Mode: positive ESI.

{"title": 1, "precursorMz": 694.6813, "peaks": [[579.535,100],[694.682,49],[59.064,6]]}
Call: Reads as inorganic or metal-containing ion. Estimated probability 0.80. Retention 8.7 min.

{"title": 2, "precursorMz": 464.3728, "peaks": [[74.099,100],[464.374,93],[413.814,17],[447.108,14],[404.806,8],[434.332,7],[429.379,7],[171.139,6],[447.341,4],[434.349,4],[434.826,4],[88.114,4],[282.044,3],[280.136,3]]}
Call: Ion formula probably C28H50NO4+. A better scan would help confirm this. Much of the strong signal is not assigned to this ion. Retention 8.7 min.

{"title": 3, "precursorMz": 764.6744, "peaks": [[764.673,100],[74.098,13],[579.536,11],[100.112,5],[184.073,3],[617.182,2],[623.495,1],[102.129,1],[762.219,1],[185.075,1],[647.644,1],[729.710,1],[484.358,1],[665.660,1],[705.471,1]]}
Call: By mass alone: 102.129 C6H16N+, 100.112 C6H14N+. No formula scored well. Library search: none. Retention 8.8 min.

{"title": 4, "precursorMz": 642.6030, "peaks": [[607.566,100,"C39H75O4+ loss of H2O + NH3"],[341.305,21,"C21H41O3+"],[642.603,13,"C39H80NO5+ precursor"]]}
Call: Ion formula probably C39H80NO5+. Retention 8.8 min.

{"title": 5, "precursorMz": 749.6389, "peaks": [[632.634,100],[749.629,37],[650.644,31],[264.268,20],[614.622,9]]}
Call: Ranked ion formulas (unconfirmed): C45H85N2O6+ (score 0.28, explains 87%). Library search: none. Retention 8.9 min.

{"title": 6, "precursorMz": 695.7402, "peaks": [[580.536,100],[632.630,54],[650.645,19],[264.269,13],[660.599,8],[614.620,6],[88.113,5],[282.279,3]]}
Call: Reads as inorganic or metal-containing ion. Estimated probability 0.80. Retention 8.9 min.

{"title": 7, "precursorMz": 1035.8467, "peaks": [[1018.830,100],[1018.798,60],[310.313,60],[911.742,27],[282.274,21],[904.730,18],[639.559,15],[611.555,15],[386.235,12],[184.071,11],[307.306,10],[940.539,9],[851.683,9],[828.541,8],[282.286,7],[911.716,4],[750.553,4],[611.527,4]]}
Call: Ion C61H116N2O8P+, likely [M+NH4]+ of C61H112NO8P; structure open. Retention 8.9 min.

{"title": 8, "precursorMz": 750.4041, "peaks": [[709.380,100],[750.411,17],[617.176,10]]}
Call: Ranked ion formulas (unconfirmed): C39H60NO13+ (score 0.15, explains 66%). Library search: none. Retention 9.0 min.

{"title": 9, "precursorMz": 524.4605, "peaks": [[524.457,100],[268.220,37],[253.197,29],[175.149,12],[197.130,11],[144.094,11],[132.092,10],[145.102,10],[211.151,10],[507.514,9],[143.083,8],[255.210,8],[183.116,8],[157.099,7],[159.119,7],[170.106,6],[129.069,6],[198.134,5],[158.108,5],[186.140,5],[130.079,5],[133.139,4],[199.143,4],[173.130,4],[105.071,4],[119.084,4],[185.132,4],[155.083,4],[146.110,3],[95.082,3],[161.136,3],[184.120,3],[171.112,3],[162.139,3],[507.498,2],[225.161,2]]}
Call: By mass alone: 145.102 C11H13+, 105.071 C8H9+. No formula scored well. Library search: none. Retention 9.0 min.

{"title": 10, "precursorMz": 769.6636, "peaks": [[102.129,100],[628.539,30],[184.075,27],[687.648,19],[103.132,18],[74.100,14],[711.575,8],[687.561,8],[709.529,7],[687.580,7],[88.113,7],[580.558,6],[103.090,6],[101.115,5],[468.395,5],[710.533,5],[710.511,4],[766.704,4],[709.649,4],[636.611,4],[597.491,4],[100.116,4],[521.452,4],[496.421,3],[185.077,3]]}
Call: By mass alone: 102.129 C6H16N+, 88.113 C5H14N+. No formula scored well. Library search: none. Retention 9.1 min.

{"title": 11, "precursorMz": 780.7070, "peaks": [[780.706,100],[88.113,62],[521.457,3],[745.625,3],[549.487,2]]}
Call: The ion is C48H94NO6+. A better scan would help confirm this. Retention 9.1 min.

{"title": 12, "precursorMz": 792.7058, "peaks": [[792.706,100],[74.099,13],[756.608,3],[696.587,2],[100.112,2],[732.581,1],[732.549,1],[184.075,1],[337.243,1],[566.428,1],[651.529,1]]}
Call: Ion formula probably C49H94NO6+. A better scan would help confirm this. Retention 9.2 min.

{"title": 13, "precursorMz": 696.5923, "peaks": [[696.593,100,"C45H78NO4+ precursor"],[369.353,33,"C27H45+"],[661.614,30],[397.368,16,"C25H49O3+"],[581.538,15],[339.291,14,"C21H39O3+"],[311.223,4,"C18H31O4+"],[579.532,3],[293.213,2,"C18H29O3+"],[679.622,2],[679.566,2,"C45H75O4+ loss of NH3"],[161.133,1,"C12H17+"],[243.212,1],[147.118,1]]}
Call: Ion formula probably C45H78NO4+. Estimated probability 0.83. Retention 9.2 min.

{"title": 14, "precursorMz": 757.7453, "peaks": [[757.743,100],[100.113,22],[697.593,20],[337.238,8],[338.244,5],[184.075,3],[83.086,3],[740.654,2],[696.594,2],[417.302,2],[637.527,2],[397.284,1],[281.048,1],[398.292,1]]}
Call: By mass alone: 100.113 C6H14N+, 83.086 C6H11+. No formula scored well. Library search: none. Retention 9.3 min.

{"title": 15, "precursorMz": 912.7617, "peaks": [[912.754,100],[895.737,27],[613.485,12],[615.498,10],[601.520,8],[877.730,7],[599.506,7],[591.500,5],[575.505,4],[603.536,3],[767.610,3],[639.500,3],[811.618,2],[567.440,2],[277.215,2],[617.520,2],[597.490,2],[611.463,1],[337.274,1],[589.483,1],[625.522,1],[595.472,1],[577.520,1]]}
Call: Precursor loses NH3 to 895.737, H2O + NH3 to 877.730. No formula scored well. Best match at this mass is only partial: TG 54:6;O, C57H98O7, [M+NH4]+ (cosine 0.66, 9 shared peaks). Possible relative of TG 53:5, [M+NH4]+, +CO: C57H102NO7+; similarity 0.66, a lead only. Retention 9.3 min.

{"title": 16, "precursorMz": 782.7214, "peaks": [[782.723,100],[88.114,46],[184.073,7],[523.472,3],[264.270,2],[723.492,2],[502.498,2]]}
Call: The ion is C48H96NO6+. Retention 9.4 min.

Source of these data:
Method: positive mode
Run type: pooled QC
Data set: Metabolomics Workbench ST000673 - GNPS - Lipidomics in (SIDS) Sudden Infant Death Syndrome
Keywords: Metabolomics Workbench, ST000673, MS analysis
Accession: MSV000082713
